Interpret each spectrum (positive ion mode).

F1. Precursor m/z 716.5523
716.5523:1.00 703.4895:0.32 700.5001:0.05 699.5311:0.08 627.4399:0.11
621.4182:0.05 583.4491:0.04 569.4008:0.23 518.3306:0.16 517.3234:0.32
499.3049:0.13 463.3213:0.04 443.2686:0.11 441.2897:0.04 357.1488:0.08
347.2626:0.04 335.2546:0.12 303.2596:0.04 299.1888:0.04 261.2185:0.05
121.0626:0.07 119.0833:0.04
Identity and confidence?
No confident match or formula. Eluted at 1738 s.

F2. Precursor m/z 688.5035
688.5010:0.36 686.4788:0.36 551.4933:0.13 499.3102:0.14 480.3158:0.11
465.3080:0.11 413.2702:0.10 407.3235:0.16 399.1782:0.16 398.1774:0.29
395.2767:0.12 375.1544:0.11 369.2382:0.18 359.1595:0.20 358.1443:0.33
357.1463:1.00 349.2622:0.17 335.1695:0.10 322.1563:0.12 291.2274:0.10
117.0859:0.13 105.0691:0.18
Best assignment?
Small ions: 105.0691 C8H9+. Eluted at 1739 s.

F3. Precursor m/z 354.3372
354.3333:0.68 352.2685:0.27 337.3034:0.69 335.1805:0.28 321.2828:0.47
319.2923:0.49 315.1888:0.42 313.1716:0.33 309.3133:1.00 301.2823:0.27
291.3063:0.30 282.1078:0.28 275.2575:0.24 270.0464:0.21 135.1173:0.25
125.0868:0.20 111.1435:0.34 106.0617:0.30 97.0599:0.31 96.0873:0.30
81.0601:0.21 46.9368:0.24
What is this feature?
Ion formula C22H44NO2+; adduct and structure open. Some main peaks are unassigned, so the spectrum may be mixed. Eluted at 1742 s.

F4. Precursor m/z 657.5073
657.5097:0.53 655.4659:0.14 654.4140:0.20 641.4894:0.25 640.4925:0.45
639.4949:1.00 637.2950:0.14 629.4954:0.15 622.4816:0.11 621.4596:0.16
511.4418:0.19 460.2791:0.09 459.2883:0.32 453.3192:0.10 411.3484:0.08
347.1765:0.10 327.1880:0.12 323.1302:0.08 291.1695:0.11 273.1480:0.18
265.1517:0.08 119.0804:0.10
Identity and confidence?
Losses from the precursor: H2O to 639.4949. Small ions: 119.0804 C4H11N2O2+. Eluted at 1746 s.

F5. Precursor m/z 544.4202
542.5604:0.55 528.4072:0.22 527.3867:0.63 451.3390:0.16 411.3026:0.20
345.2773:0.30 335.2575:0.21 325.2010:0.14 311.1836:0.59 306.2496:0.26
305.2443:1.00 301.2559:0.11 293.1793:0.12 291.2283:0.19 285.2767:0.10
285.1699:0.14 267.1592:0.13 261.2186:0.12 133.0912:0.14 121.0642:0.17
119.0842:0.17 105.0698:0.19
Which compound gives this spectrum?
Small ions: 121.0642 C8H9O+, 119.0842 C9H11+, 105.0698 C8H9+. Eluted at 1747 s.

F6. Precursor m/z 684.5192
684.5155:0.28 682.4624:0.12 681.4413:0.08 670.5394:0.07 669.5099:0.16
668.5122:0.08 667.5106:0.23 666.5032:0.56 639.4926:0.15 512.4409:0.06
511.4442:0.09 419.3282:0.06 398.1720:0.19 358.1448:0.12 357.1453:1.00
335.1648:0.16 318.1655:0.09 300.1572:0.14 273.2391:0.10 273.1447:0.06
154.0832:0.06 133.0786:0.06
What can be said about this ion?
Losses from the precursor: H2O to 666.5032, CH3NO to 639.4926. Eluted at 1761 s.

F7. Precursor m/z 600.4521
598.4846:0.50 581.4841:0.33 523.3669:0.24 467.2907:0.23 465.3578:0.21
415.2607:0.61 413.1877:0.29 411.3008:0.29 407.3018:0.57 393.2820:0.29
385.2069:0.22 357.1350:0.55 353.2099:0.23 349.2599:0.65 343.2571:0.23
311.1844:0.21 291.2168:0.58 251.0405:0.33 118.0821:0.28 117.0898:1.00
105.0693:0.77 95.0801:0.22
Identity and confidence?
Small ions: 105.0693 C8H9+. Eluted at 1775 s.

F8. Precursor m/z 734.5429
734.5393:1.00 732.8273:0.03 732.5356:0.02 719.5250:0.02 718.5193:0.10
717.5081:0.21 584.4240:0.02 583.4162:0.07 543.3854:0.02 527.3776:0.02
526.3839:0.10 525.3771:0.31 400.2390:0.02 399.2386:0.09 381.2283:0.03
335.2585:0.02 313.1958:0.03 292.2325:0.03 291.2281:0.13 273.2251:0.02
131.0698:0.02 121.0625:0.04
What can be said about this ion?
Small ions: 131.0698 C6H11O3+. Eluted at 1781 s.

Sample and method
Organism: Microbacteriaceae
Instrument: micrOTOF-Q II
This injection: setting: marine, Antarctica; method: C18 reverse phase, ESI positive, micrOTOF-Q II; medium: A1 liquid medium; material: bacterial culture extract; insecticidal activity class: C; extract: ethyl acetate
Data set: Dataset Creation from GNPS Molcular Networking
